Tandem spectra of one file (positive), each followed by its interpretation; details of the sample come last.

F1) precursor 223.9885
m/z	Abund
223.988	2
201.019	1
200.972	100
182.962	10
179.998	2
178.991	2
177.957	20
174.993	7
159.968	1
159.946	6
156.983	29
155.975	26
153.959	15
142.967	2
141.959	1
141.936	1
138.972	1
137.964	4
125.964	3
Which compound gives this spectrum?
Reads as inorganic or metal-containing ion. RT = 839 s

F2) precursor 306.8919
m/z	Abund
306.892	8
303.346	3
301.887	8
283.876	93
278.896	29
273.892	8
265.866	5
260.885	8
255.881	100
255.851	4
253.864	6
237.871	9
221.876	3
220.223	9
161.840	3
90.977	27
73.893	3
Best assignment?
Reads as inorganic or metal-containing ion. RT = 840 s

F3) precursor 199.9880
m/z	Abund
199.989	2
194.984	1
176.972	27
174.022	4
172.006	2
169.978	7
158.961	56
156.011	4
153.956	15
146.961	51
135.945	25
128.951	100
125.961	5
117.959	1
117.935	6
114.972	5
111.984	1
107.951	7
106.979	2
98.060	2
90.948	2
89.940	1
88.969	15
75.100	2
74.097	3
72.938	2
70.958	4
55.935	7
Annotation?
Reads as inorganic or metal-containing ion. RT = 840 s

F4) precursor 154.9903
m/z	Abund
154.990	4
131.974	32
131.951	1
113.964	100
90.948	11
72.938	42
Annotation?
Reads as inorganic or metal-containing ion. RT = 840 s

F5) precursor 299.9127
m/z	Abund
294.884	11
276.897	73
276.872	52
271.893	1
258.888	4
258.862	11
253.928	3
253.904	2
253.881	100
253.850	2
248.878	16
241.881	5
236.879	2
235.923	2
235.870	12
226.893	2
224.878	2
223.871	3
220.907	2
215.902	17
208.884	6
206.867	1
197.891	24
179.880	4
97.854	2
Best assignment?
Reads as inorganic or metal-containing ion. RT = 840 s

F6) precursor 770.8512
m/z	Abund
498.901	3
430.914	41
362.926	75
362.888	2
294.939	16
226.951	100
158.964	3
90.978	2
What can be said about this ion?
Reads as salt cluster ion (C11H7O18F6Na10+). This scan alone may not settle the call. RT = 837 s

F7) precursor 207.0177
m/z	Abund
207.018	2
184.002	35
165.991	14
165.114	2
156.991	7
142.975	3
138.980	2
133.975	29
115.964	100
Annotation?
Reads as inorganic or metal-containing ion. This scan alone may not settle the call. RT = 840 s

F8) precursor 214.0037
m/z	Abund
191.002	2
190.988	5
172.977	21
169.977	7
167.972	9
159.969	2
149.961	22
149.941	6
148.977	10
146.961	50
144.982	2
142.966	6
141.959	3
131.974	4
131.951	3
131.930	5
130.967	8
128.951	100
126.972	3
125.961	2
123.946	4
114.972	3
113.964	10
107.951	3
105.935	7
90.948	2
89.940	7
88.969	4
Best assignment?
Reads as inorganic or metal-containing ion. RT = 840 s

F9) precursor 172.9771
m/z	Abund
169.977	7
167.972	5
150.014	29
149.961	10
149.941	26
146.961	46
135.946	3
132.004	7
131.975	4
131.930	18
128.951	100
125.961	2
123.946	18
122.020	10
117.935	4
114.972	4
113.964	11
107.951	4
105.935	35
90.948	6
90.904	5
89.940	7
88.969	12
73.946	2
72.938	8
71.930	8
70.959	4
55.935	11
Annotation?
Reads as inorganic or metal-containing ion. RT = 839 s

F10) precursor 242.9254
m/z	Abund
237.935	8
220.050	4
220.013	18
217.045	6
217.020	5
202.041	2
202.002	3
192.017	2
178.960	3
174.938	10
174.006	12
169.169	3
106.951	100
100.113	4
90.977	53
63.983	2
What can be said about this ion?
Reads as salt cluster ion (C3HO4F3Na2K+). RT = 838 s

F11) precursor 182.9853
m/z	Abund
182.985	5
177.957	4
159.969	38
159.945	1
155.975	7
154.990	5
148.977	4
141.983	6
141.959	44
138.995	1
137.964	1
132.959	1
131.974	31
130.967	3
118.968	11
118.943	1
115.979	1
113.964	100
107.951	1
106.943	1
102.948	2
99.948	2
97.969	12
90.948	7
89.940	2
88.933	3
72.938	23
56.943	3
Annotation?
Reads as inorganic or metal-containing ion. RT = 839 s

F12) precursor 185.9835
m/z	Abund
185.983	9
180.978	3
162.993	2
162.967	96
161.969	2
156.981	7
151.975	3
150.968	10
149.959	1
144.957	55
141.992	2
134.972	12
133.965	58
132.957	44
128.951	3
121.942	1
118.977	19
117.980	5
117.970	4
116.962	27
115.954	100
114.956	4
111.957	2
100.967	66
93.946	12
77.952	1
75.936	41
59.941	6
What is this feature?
Reads as inorganic or metal-containing ion. RT = 839 s

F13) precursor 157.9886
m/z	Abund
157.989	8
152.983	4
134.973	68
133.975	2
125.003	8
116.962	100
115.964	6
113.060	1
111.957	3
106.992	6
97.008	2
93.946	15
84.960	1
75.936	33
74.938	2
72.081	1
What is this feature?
Reads as inorganic or metal-containing ion. RT = 839 s

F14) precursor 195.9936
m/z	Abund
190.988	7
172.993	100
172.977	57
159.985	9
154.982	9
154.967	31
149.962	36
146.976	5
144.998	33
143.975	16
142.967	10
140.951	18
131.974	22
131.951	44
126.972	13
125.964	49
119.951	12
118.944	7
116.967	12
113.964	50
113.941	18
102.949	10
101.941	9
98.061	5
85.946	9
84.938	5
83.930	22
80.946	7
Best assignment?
Reads as inorganic or metal-containing ion. RT = 840 s

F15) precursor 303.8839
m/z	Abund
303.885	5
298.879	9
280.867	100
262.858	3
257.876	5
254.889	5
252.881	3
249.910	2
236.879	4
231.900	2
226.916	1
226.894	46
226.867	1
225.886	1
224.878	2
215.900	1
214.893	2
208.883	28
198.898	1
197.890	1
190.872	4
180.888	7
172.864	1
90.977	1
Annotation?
Reads as inorganic or metal-containing ion. RT = 840 s

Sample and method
Acquired on: Q Exactive HF
Study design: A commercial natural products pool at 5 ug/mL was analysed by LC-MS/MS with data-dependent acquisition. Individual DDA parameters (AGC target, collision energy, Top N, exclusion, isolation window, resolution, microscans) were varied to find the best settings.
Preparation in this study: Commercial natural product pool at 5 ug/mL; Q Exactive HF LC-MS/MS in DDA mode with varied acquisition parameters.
Material: commercial natural products pool
Dose: 5 ug/mL
Method: DDA, NCE 20
Data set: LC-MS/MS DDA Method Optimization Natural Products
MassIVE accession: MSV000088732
